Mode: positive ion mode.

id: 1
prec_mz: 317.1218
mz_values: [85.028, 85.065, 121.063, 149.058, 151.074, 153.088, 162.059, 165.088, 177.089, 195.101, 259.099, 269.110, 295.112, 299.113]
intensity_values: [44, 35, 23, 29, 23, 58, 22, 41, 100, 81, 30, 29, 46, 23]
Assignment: Ion formula probably C14H21O8+. A better scan would help confirm this. Some main peaks are unassigned, so the spectrum may be mixed. Elutes at 2.2 min.

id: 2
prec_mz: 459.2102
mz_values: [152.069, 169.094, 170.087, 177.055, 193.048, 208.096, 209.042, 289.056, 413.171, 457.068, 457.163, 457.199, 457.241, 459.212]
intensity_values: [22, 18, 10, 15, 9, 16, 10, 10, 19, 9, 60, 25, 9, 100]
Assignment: Precursor loses C2H6O to 413.171. Elutes at 2.1 min.

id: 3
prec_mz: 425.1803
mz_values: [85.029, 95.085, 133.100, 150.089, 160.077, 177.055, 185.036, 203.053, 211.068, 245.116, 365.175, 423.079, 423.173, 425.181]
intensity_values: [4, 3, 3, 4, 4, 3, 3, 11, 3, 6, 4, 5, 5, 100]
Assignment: Precursor loses C6H12O6 to 245.116. Low-mass fragments fit 85.029 C4H5O2+. Elutes at 2.1 min.

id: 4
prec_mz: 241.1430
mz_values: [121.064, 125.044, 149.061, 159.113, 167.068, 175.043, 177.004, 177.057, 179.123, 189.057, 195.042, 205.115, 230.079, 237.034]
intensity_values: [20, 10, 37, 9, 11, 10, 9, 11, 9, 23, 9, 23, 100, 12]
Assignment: Ion formula probably C13H21O4+. Another ion of the same compound would help confirm this. Some main peaks are unassigned, so the spectrum may be mixed. Elutes at 2.1 min.

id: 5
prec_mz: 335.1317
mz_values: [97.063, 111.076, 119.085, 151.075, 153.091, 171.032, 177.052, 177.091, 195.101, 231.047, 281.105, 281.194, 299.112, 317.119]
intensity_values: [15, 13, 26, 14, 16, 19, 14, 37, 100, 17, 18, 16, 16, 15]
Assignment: Precursor loses H2O to 317.119, 2 H2O to 299.112. Elutes at 2.3 min.

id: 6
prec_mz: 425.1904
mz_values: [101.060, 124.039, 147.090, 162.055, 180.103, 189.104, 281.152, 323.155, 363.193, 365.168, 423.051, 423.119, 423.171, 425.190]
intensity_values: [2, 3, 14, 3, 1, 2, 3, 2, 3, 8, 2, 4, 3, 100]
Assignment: Precursor loses C2H4O2 to 365.168. Candidate ion formulas, none certain: C24H29N2O3S+ (79% of fragment height). Elutes at 2.1 min.

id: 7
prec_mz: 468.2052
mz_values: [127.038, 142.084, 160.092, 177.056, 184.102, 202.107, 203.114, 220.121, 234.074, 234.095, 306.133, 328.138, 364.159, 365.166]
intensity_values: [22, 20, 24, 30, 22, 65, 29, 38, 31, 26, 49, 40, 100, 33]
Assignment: Unassigned. Elutes at 1.9 min.

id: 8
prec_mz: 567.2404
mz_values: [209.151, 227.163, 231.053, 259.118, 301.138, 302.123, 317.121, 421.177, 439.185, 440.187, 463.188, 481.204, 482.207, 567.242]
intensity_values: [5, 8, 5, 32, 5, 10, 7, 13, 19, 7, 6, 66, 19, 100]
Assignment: Candidate ion formulas, none certain: C23H39N2O14+ (100% of fragment height). Elutes at 2.2 min.

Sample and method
Organism or sample type: Citrus sinensis
Acquired on: maXis 4G
Preparation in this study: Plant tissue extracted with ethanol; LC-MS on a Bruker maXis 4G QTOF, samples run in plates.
Hlb disease rating: 3
Material: Budwood
Strain: Valencia
Genotype: rootstock: Swingle
Title: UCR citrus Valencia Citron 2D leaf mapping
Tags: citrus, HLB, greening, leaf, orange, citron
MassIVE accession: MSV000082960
